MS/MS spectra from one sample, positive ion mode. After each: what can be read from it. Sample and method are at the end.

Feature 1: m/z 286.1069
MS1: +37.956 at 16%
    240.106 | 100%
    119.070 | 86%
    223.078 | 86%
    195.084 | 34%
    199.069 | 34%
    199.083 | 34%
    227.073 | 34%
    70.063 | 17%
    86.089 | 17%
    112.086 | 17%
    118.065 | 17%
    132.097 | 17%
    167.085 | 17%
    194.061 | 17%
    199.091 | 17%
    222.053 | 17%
Tentative composition C16H16NO4+. Much of the strong signal is not assigned to this ion. Retention 4.6 min.

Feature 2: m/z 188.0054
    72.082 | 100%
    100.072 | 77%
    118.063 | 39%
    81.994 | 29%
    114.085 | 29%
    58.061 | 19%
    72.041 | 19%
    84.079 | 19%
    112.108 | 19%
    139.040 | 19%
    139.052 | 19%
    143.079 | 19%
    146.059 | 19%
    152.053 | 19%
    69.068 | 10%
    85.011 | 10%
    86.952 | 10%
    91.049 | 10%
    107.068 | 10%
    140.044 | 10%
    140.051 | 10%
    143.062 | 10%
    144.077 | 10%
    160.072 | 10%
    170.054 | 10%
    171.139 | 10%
Not annotated. The spectrum may be mixed. Retention 4.6 min.

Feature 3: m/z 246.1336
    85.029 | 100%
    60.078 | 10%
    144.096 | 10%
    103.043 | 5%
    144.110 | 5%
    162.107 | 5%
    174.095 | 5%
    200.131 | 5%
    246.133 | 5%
By mass alone: 85.029 C4H5O2+. Candidate ion formulas, none certain: C11H20NO5+, score 0.42. Retention 4.6 min.

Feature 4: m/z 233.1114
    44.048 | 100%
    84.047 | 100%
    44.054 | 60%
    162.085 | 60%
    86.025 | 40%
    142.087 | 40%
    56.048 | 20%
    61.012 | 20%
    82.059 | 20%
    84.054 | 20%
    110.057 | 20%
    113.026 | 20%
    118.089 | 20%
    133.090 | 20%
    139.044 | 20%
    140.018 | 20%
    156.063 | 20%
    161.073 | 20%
By mass alone: 84.054 C3H6N3+, 44.048 C2H6N+. The spectrum may be mixed. Retention 4.6 min.

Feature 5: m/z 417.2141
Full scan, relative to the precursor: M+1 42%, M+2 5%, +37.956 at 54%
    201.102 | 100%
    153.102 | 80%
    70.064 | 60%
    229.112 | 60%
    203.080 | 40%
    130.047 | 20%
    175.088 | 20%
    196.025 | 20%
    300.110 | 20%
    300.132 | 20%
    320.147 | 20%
By mass alone: 70.064 C4H8N+. Often a marker: 70.064 (proline immonium); isomers are possible. Candidate ion formulas, none certain: C19H34N2O6P+, score 0.34. Retention 4.6 min.

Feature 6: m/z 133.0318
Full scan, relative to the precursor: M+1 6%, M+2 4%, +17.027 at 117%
    61.008 | 100%
    44.978 | 73% "CHS+"
    72.003 | 45%
    58.994 | 39% "C2H3S+"
    70.997 | 30%
    87.022 | 29%
    44.049 | 18%
    41.041 | 15%
    70.073 | 14%
    53.038 | 11% "C4H5+"
    85.008 | 11%
    46.997 | 9%
    49.011 | 9% "CH5S+"
    42.043 | 7%
    45.049 | 7%
    45.987 | 7%
    57.032 | 7% "C3H5O+"
    69.067 | 7%
    74.992 | 7%
    77.003 | 7%
    87.096 | 7%
    43.054 | 5% "C3H7+"
    69.074 | 5%
    75.025 | 5% "C3H7S+"
    86.097 | 5%
    45.033 | 2%
    56.049 | 2%
    57.038 | 2%
    57.056 | 2%
    57.980 | 2%
    57.990 | 2%
    60.974 | 2%
    68.020 | 2%
    68.057 | 2%
    70.080 | 2%
    71.066 | 2%
C5H9O2S+; most likely C5H8O2S as [M+H]+. No structure assigned. Retention 4.6 min.

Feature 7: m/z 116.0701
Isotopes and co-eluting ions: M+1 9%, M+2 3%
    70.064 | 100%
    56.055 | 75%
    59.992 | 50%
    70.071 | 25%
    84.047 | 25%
Tentatively Proline, O=C(O)C1CCCN1 (C5H9NO2, [M+H]+). Much of the strong signal is not assigned to this ion. Retention 4.6 min.

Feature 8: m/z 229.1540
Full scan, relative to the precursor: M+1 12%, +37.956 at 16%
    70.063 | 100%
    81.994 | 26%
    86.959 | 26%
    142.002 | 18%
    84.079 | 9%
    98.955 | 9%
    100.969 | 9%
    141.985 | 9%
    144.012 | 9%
Tentative composition C11H21N2O3+. A better scan would help confirm this. Retention 4.6 min.

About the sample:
Species: Homo sapiens
Mass spectrometer: ABI Sciex 6600 TripleTOF
Material: Cultured cells
Genotype: wild type
Strain: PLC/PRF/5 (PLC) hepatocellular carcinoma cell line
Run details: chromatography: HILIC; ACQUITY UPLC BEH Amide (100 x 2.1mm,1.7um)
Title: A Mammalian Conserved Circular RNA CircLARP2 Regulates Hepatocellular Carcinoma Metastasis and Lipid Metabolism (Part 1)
